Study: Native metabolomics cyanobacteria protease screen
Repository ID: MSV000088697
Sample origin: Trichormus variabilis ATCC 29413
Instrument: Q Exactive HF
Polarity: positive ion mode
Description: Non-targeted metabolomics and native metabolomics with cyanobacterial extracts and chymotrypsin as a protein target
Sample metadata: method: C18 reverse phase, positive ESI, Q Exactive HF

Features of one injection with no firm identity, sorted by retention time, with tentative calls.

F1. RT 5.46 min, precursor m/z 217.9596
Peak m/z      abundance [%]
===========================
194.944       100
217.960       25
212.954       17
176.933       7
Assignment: Likely inorganic or metal-containing ion. Estimated probability 0.80.

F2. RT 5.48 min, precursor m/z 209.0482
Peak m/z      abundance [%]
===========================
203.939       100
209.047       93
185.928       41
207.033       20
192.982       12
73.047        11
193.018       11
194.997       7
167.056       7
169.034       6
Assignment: Likely inorganic or metal-containing ion. This scan alone may not settle the call. Estimated probability 0.78.

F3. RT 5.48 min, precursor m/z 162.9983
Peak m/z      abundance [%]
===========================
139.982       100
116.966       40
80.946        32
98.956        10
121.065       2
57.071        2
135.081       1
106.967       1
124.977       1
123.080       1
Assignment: Likely inorganic or metal-containing ion. Estimated probability 0.80.

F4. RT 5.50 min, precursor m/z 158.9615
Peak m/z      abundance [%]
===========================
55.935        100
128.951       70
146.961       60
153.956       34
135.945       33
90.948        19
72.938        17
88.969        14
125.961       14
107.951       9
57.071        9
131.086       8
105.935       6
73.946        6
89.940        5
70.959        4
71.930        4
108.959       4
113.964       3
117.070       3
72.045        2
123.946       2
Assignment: Likely inorganic or metal-containing ion. Estimated probability 0.80.

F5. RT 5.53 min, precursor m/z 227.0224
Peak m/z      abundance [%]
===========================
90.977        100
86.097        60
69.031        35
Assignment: Likely inorganic or metal-containing ion. This scan alone may not settle the call. Estimated probability 0.78.

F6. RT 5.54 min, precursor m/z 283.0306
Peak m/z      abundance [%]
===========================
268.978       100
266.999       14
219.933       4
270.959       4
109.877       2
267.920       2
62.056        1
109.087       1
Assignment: Likely inorganic or metal-containing ion. Estimated probability 0.80.

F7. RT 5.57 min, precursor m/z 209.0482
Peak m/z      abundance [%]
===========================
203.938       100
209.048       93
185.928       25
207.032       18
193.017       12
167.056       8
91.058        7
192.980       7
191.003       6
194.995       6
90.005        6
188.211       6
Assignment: Likely inorganic or metal-containing ion. Estimated probability 0.80.

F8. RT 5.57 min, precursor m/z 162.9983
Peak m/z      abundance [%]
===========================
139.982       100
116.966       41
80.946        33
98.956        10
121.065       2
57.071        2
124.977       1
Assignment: Likely inorganic or metal-containing ion. Estimated probability 0.80.

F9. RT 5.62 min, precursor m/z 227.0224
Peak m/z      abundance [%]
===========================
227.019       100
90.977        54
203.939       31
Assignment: Likely inorganic or metal-containing ion. This scan alone may not settle the call. Estimated probability 0.78.

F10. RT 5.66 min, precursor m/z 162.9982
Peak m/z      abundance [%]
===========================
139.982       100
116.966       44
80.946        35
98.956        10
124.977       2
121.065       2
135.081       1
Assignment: Likely inorganic or metal-containing ion. Estimated probability 0.80.

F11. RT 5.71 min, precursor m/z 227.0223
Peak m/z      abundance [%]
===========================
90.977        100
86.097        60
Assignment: Likely inorganic or metal-containing ion. This scan alone may not settle the call. Estimated probability 0.78.

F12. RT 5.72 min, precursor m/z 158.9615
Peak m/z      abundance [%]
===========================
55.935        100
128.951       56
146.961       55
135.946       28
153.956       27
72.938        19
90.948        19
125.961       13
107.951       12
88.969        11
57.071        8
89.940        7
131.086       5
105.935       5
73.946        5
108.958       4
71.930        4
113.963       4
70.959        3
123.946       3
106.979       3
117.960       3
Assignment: Likely inorganic or metal-containing ion. Estimated probability 0.80.

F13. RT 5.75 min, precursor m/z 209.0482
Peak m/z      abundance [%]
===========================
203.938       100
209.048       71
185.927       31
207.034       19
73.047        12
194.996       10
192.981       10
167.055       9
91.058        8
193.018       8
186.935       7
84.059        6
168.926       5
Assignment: Likely inorganic or metal-containing ion. Estimated probability 0.80.

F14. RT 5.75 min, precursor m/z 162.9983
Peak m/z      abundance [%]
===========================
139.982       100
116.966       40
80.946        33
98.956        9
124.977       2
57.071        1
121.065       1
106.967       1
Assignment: Likely inorganic or metal-containing ion. Estimated probability 0.80.

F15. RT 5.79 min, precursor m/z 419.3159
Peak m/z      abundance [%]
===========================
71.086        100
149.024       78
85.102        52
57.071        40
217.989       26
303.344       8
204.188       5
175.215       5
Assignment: Tentative formulas, best first: C26H43O4+, score 0.69. If right, neutral C26H42O4, [M+H]+. Assuming C26H43O4+: assigned ions: 149.024 C8H5O3+, 85.102 C6H13+, 71.086 C5H11+, 57.071 C4H9+.
